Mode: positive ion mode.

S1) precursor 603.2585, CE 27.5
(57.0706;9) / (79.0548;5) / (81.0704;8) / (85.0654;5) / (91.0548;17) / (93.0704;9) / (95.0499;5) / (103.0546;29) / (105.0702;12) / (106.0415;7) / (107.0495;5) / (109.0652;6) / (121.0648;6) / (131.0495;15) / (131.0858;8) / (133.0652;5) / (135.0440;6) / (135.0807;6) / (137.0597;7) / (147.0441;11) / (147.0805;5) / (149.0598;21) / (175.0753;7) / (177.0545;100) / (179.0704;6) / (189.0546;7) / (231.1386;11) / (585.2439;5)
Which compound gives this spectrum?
Formula candidates: C35H39O9+, score 0.73. If right, neutral C35H38O9, [M+H]+. Under C35H39O9+: fragment formulas: 231.1386 C15H19O2+, 189.0546 C11H9O3+, 179.0704 C10H11O3+, 177.0545 C10H9O3+, 175.0753 C11H11O2+, 149.0598 C9H9O2+, 147.0805 C10H11O+, 147.0441 C9H7O2+, 137.0597 C8H9O2+, 135.0807 C9H11O+, 135.0440 C8H7O2+, 133.0652 C9H9O+, 131.0858 C10H11+, 131.0495 C9H7O+, 121.0648 C8H9O+, 109.0652 C7H9O+, 107.0495 C7H7O+, 105.0702 C8H9+, 103.0546 C8H7+, 95.0499 C6H7O+, 93.0704 C7H9+, 91.0548 C7H7+, 85.0654 C5H9O+, 81.0704 C6H9+, 79.0548 C6H7+, 57.0706 C4H9+. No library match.

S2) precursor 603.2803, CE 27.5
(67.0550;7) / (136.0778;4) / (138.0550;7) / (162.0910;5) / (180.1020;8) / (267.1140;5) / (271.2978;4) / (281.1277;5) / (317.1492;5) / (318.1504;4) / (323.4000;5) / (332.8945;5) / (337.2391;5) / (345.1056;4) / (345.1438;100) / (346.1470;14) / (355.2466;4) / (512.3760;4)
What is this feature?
Small ions: 162.0910 C10H12NO+, 138.0550 C7H8NO2+. No formula scored well. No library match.

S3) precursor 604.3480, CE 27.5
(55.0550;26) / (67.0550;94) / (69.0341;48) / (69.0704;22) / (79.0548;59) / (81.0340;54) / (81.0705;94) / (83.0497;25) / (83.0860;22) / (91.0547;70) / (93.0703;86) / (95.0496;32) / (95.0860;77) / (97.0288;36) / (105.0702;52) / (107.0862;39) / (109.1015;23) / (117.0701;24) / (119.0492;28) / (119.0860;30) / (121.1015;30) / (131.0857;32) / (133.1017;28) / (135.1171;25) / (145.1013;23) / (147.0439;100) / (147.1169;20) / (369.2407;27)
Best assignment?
C33H50NO9+; most likely C33H46O9 as [M+NH4]+. No structure assigned. Confidence 0.90.
Fragment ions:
- 147.1169: C11H15+
- 147.0439: C9H7O2+
- 145.1013: C11H13+
- 135.1171: C10H15+
- 133.1017: C10H13+
- 131.0857: C10H11+
- 121.1015: C9H13+
- 119.0860: C9H11+
- 119.0492: C8H7O+
- 117.0701: C9H9+
- 109.1015: C8H13+
- 107.0862: C8H11+
- 105.0702: C8H9+
- 97.0288: C5H5O2+
- 95.0860: C7H11+
- 95.0496: C6H7O+
- 93.0703: C7H9+
- 91.0547: C7H7+
- 83.0860: C6H11+
- 83.0497: C5H7O+
- 81.0705: C6H9+
- 81.0340: C5H5O+
- 79.0548: C6H7+
- 69.0704: C5H9+
- 69.0341: C4H5O+
- 67.0550: C5H7+
- 55.0550: C4H7+

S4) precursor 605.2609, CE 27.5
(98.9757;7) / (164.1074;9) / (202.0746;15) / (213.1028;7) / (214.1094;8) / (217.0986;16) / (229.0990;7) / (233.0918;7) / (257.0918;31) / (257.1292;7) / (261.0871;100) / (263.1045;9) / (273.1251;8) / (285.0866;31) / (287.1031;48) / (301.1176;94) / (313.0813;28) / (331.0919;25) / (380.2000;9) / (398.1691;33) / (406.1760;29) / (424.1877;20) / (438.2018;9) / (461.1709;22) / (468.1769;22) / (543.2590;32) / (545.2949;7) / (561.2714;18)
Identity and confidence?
Neutral losses: CO2 to 561.2714. Small ions: 164.1074 C10H14NO+. No formula scored well. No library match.

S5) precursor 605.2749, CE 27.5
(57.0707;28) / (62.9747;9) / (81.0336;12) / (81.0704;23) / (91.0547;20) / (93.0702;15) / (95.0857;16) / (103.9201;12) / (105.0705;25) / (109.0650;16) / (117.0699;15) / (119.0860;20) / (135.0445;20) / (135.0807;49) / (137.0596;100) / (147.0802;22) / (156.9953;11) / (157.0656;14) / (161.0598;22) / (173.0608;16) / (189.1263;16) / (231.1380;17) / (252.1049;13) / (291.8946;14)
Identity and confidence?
Small ions: 147.0802 C10H11O+, 135.0807 C9H11O+, 119.0860 C9H11+, 117.0699 C9H9+, 109.0650 C7H9O+, 105.0705 C8H9+, 95.0857 C7H11+, 93.0702 C7H9+, 91.0547 C7H7+, 81.0704 C6H9+, 81.0336 C5H5O+. Often a marker: 91.0547 (benzyl or tropylium); isomers are possible. No formula scored well. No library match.

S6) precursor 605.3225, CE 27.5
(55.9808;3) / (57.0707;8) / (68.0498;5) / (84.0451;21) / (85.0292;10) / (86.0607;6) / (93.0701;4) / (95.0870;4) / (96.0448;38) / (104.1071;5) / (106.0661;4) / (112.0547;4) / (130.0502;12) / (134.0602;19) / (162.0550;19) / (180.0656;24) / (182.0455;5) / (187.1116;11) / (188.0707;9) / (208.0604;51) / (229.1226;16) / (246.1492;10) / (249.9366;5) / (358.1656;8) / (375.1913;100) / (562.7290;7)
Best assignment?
Small ions: 130.0502 C5H8NO3+, 96.0448 C5H6NO+. Formula candidates: C35H45N2O7+, score 0.20. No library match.

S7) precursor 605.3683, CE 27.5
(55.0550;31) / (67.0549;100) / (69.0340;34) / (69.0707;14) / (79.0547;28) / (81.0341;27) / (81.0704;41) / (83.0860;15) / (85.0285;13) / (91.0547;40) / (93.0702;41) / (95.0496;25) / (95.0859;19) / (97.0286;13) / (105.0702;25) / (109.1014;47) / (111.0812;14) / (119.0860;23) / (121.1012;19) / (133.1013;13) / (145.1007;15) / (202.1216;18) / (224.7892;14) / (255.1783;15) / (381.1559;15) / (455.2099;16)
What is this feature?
Small ions: 133.1013 C10H13+, 121.1012 C9H13+, 119.0860 C9H11+, 109.1014 C8H13+, 105.0702 C8H9+, 97.0286 C5H5O2+, 95.0859 C7H11+, 95.0496 C6H7O+, 93.0702 C7H9+, 91.0547 C7H7+, 85.0285 C4H5O2+, 83.0860 C6H11+, 81.0704 C6H9+, 81.0341 C5H5O+, 79.0547 C6H7+, 69.0340 C4H5O+. Often a marker: 91.0547 (benzyl or tropylium); isomers are possible. No formula scored well. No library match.

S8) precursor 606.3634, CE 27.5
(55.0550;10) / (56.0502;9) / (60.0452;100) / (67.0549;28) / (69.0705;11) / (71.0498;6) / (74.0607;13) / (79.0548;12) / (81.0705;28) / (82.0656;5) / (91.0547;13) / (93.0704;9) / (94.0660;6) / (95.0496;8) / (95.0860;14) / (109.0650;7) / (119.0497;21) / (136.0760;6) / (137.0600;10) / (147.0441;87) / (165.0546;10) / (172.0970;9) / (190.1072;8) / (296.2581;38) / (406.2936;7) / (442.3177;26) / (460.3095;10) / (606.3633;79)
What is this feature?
Ion formula probably C33H52NO9+. Confidence 0.81.
Fragment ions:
- 606.3633: C33H52NO9+ (precursor)
- 442.3177: C24H44NO6+
- 296.2581: C18H34NO2+
- 190.1072: C8H16NO4+
- 172.0970: C8H14NO3+
- 165.0546: C9H9O3+
- 147.0441: C9H7O2+
- 137.0600: C8H9O2+
- 136.0760: C8H10NO+
- 119.0497: C8H7O+
- 109.0650: C7H9O+
- 95.0860: C7H11+
- 95.0496: C6H7O+
- 94.0660: C6H8N+
- 93.0704: C7H9+
- 91.0547: C7H7+
- 82.0656: C5H8N+
- 81.0705: C6H9+
- 79.0548: C6H7+
- 74.0607: C3H8NO+
- 71.0498: C4H7O+
- 69.0705: C5H9+
- 67.0549: C5H7+
- 60.0452: C2H6NO+
- 56.0502: C3H6N+
- 55.0550: C4H7+

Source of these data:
Organism listed for the study: Ginkgo biloba
Acquired on: Q Exactive
Project: Reference metabolome of Ginkgo biloba, several tissues, redundant spectra removed
